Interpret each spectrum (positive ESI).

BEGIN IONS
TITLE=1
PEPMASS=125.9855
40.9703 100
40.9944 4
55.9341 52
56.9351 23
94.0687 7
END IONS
Reads as inorganic or metal-containing ion. (p = 0.80). Elutes at 7 s.

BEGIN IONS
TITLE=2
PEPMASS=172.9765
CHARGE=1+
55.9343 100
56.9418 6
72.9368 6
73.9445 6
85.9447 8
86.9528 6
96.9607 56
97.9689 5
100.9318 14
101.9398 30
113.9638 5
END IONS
Reads as inorganic or metal-containing ion. (p = 0.80). Elutes at 7 s.

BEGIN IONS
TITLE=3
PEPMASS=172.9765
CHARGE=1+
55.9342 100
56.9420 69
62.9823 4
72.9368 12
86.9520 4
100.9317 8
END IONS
Reads as inorganic or metal-containing ion. (p = 0.80). Elutes at 8 s.

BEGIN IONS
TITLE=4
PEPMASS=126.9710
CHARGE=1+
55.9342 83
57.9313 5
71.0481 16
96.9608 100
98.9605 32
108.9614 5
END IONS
Reads as inorganic or metal-containing ion. (p = 0.80). Elutes at 8 s.

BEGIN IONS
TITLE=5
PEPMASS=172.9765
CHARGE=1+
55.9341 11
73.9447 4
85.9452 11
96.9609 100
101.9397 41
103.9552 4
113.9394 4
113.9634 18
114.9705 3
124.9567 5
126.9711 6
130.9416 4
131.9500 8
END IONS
Reads as inorganic or metal-containing ion. (p = 0.80). Elutes at 8 s.

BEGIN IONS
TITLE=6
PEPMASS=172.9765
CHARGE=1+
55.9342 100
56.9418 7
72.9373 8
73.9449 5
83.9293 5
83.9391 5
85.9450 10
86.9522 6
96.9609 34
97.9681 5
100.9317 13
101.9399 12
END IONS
Reads as inorganic or metal-containing ion. (p = 0.80). Elutes at 9 s.

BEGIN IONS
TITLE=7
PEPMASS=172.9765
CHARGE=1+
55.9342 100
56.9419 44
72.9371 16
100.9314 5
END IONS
Reads as inorganic or metal-containing ion. (p = 0.80). Elutes at 9 s.

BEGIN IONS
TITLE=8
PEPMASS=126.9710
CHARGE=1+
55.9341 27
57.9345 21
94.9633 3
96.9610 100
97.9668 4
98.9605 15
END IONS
Reads as inorganic or metal-containing ion. (p = 0.80). Elutes at 9 s.

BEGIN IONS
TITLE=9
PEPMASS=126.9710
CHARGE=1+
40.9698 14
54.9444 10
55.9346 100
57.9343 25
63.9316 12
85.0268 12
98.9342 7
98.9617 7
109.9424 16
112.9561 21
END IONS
Reads as inorganic or metal-containing ion. (p = 0.80). Elutes at 9 s.

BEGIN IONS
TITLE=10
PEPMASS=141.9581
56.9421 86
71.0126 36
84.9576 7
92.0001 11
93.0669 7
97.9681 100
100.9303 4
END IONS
Reads as inorganic or metal-containing ion. (p = 0.80). Elutes at 9 s.

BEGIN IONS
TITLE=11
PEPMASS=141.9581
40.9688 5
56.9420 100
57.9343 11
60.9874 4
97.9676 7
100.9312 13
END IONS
Reads as inorganic or metal-containing ion. (p = 0.80). Elutes at 9 s.

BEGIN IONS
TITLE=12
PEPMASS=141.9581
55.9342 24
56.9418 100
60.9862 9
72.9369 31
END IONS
Reads as inorganic or metal-containing ion. (p = 0.80). Elutes at 10 s.

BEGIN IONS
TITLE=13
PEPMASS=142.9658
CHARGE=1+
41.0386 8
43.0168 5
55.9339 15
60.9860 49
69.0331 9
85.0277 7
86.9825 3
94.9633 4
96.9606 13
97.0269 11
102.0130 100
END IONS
Precursor loses CH2O2 to 96.9606. Ion formula probably C3H5Cl2O2+. Much of the strong signal is not assigned to this ion. Elutes at 10 s.

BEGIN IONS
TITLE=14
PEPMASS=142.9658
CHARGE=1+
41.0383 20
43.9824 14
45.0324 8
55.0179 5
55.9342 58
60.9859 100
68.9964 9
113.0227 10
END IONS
Ion formula probably C3H5Cl2O2+. Much of the strong signal is not assigned to this ion. Elutes at 10 s.

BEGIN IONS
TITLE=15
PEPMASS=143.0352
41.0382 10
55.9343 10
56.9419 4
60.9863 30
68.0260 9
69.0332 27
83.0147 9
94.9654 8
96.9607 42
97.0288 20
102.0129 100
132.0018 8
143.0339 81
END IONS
Precursor loses CH2O2 to 97.0288. By mass alone: 97.0288 C5H5O2+, 41.0382 C3H5+. Elutes at 10 s.

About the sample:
Organism: Aspergillus section Flavi
Acquired on: Agilent Quadrupole Time-of-Flight LC/MS
Study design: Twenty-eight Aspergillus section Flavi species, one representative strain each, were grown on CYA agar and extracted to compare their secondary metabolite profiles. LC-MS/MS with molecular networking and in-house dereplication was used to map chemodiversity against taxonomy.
Material: agar culture plugs
Time: 7 days
Medium: Czapek yeast agar (CYA)
Extract: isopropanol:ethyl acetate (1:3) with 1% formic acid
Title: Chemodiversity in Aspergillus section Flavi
